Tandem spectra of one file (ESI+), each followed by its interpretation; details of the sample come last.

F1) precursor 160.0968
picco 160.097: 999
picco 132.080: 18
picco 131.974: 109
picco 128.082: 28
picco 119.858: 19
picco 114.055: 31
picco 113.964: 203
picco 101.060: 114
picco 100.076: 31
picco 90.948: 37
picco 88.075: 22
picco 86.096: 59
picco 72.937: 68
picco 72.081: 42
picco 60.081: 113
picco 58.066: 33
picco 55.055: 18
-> Composition C7H14NO3+; not identified further. Observed at 0.4 min.

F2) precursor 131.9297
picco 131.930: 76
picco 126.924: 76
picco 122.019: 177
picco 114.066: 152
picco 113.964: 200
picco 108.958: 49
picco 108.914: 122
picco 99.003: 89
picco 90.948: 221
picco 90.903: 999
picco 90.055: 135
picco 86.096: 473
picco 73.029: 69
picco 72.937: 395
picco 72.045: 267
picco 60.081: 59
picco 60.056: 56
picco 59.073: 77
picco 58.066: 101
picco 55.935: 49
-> Reads as inorganic or metal-containing ion. Observed at 0.4 min.

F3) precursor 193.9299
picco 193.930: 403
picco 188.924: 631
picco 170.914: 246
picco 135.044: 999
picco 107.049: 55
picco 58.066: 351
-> Reads as inorganic or metal-containing ion. A better scan would help confirm this. Observed at 0.4 min.

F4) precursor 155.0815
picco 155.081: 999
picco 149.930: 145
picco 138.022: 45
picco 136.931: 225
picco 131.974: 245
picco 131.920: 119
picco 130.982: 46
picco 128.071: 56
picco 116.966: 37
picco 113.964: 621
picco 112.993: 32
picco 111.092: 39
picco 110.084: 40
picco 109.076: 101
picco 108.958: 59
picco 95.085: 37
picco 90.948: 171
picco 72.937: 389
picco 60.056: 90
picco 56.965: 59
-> Reads as inorganic or metal-containing ion. Observed at 0.4 min.

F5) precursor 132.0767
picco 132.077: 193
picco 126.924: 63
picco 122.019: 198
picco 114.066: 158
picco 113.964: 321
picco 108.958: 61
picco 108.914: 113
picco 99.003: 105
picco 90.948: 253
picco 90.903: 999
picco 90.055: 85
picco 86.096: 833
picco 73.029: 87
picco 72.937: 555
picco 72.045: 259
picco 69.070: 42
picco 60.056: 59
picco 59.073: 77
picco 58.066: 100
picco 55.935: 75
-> Composition C4H10N3O2+; not identified further. Much of the strong signal is not assigned to this ion. Observed at 0.4 min.

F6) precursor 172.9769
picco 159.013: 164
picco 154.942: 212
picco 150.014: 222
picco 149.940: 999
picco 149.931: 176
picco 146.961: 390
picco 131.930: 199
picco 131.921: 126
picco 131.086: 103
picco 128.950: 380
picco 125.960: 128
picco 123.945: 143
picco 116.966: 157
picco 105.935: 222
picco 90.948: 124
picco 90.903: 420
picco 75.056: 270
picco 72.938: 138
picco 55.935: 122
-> Reads as inorganic or metal-containing ion. Observed at 0.4 min.

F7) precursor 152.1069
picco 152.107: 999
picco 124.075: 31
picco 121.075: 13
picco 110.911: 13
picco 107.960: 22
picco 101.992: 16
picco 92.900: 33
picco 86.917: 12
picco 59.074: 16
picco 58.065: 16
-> Likely formula C9H13NO ([M+H]+, ion C9H14NO+). Observed at 0.4 min.

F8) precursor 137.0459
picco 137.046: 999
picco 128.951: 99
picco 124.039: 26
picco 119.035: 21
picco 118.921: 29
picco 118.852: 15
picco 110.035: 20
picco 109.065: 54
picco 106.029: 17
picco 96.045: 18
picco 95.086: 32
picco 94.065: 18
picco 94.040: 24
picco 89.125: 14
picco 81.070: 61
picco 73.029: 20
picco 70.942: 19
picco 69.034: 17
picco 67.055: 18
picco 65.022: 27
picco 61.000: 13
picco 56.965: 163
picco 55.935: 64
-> Composition C5H5N4O+; not identified further. A better scan would help confirm this. Observed at 0.4 min.

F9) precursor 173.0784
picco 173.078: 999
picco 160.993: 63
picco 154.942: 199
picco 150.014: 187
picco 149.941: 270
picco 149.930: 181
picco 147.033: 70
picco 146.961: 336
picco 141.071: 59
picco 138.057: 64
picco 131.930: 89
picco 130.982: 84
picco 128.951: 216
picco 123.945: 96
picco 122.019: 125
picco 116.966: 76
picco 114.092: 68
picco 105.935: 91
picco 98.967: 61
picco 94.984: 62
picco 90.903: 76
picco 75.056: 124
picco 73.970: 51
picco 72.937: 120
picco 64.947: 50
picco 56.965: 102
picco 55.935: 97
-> Reads as inorganic or metal-containing ion. A better scan would help confirm this. Observed at 0.4 min.

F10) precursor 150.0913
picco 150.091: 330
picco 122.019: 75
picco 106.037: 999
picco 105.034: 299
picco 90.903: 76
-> Best ion formula, uncertain: C9H12NO+. Observed at 0.4 min.

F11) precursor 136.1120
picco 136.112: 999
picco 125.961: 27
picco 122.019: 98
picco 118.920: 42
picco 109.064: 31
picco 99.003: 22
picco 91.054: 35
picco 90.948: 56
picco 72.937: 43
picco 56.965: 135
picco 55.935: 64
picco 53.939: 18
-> Best ion formula, uncertain: C9H14N+. Observed at 0.5 min.

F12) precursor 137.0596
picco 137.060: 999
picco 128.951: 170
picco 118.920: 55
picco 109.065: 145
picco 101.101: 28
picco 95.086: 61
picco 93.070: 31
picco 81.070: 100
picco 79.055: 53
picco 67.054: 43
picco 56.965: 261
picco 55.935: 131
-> Composition C8H9O2+; not identified further. Observed at 0.5 min.

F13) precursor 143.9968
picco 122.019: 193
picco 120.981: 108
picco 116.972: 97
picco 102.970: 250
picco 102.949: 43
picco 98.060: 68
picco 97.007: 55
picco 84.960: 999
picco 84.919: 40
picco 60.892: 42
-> Reads as inorganic or metal-containing ion. Observed at 0.5 min.

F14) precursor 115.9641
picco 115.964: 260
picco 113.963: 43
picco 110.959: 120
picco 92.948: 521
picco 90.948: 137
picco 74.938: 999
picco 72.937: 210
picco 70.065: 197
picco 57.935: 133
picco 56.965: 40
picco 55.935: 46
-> Reads as inorganic or metal-containing ion. Observed at 0.6 min.

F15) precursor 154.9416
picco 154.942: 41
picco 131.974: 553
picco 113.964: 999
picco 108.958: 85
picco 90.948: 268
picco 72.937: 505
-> Reads as inorganic or metal-containing ion. Observed at 0.7 min.

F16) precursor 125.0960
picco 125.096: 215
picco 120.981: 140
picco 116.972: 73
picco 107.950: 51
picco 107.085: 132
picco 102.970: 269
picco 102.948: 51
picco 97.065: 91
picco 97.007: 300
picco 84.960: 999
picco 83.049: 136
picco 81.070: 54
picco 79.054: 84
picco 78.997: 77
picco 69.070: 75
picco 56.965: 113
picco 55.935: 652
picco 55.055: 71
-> Composition C8H13O+; not identified further. A better scan would help confirm this. Much of the strong signal is not assigned to this ion. Observed at 0.8 min.

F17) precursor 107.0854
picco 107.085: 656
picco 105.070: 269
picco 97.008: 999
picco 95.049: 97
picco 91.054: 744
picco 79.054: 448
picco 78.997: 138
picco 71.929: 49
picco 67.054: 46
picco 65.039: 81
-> Composition C8H11+; not identified further. Observed at 0.8 min.

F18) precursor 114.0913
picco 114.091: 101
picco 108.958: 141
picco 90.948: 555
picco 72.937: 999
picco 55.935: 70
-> Best ion formula, uncertain: C6H12NO+. Much of the strong signal is not assigned to this ion. Observed at 0.9 min.

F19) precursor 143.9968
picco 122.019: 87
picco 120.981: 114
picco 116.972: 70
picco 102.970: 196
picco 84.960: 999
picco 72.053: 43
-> Reads as inorganic or metal-containing ion. Observed at 0.9 min.

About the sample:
Instrument: Q Exactive
Sample: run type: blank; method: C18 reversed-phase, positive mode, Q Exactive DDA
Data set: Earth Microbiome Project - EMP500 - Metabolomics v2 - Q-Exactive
